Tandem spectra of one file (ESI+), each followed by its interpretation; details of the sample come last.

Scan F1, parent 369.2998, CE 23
369.299, 100 <precursor> | 127.112, 24 <C8H15O+> | 57.070, 12 <C4H9+> | 81.070, 6 <C6H9+> | 99.080, 3 <C6H11O+> | 109.101, 3 <C8H13+> | 225.185, 1 <C14H25O2+> | 155.143, 1 <C10H19O+> | 71.086, 1 <C5H11+> | 67.054, 1 <C5H7+> | 145.122, 1
Assignment: Tentative composition C22H41O4+. RT = 7.9 min

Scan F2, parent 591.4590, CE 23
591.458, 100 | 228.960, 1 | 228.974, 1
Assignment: Tentative composition C34H64NaO6+. This ion alone may not settle the call. RT = 8.1 min

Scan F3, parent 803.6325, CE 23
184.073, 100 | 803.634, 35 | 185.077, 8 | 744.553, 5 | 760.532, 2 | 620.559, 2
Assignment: Lipid PC 37:1 (C45H88NO8P, [M+H]+); chains and positions are not fixed. The selected precursor is its M+1 isotope peak. RT = 8.2 min

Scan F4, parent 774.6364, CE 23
184.073, 100 <C5H15NO4P+> | 385.274, 2
Assignment: Likely the lipid PC O-36:1 (C44H88NO7P, [M+H]+). The spectrum may be mixed. RT = 8.6 min

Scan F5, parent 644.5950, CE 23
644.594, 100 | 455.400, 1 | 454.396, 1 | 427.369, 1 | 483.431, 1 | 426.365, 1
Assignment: The ion is C40H79NNaO3+. This ion alone may not settle the call. RT = 8.8 min

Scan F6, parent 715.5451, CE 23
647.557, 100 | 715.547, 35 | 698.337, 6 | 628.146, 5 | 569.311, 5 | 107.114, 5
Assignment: Tentative formulas, best first: C39H75N2O9+, score 0.15. RT = 9.4 min

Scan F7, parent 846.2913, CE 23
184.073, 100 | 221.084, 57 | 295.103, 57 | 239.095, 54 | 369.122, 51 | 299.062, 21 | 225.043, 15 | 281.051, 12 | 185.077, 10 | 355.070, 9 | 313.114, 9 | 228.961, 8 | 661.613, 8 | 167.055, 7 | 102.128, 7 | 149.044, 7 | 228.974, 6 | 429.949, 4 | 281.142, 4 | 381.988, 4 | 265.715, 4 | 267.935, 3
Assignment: Unknown. RT = 9.4 min

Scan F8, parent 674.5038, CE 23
89.060, 100 <C4H9O2+> | 133.086, 79 <C6H13O3+> | 513.530, 46 | 246.068, 41 | 85.102, 37 <C6H13+> | 182.827, 35 | 202.984, 35
Assignment: Tentative composition C33H72NO12+. The spectrum may be mixed. RT = 9.5 min

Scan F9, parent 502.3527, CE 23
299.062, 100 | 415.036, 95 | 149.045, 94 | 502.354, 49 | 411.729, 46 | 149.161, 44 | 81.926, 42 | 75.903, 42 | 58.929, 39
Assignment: Likely siloxane background ion. This scan alone may not settle the call. RT = 9.6 min

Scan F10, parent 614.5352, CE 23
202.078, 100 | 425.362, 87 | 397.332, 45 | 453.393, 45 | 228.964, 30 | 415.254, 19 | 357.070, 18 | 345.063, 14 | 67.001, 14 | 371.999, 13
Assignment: The ion is C36H72NO6+. RT = 9.7 min

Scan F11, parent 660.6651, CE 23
264.268, 100 <C18H34N+> | 660.664, 56 <precursor> | 282.279, 15 <C18H36NO+> | 642.654, 14 <C44H84NO+> | 278.284, 12 <C19H36N+> | 252.269, 8 <C17H34N+> | 380.353, 5 <C24H46NO2+> | 630.653, 5 <C43H84NO+> | 378.336, 5 <C24H44NO2+> | 396.420, 5 <C26H54NO+> | 292.300, 4 <C20H38N+> | 228.969, 4 | 133.086, 3 | 89.060, 3 | 643.459, 2 | 643.589, 2 | 642.583, 2
Assignment: A weak lead: Cer 44:1;O2, C44H87NO3, [M+H-H2O]+. The spectrum may be mixed. RT = 9.7 min

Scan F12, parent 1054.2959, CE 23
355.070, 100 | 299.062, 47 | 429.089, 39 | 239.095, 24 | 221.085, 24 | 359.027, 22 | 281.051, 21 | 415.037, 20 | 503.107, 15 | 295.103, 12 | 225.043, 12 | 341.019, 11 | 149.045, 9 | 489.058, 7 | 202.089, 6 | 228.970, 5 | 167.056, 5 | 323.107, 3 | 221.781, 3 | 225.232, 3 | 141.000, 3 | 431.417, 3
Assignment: Unknown. RT = 9.8 min

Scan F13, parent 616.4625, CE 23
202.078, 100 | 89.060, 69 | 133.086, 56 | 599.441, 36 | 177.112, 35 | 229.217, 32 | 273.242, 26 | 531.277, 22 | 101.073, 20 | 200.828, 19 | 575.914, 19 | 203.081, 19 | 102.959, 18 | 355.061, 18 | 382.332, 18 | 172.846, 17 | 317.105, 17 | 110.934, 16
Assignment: Tentative composition C30H66NO11+. This spectrum alone may not be enough to confirm it. The spectrum may be mixed. RT = 11.2 min

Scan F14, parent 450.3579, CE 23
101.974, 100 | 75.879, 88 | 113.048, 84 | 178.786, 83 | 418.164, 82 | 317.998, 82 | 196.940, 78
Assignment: Tentative composition C27H48NO4+. This scan alone may not settle the call. Much of the strong signal is not assigned to this ion. RT = 11.4 min

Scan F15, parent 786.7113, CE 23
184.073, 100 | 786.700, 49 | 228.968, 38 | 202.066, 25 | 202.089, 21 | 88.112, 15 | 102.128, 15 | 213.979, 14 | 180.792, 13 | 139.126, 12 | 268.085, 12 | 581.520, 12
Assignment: No annotation. RT = 11.9 min

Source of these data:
Source: Homo sapiens
MS platform: Thermo Orbitrap Exploris 240
Strain: HFF-hTERT fibroblasts
Time: 24 hours post infection
Material: cultured fibroblast cells
Treatment: mock infection
This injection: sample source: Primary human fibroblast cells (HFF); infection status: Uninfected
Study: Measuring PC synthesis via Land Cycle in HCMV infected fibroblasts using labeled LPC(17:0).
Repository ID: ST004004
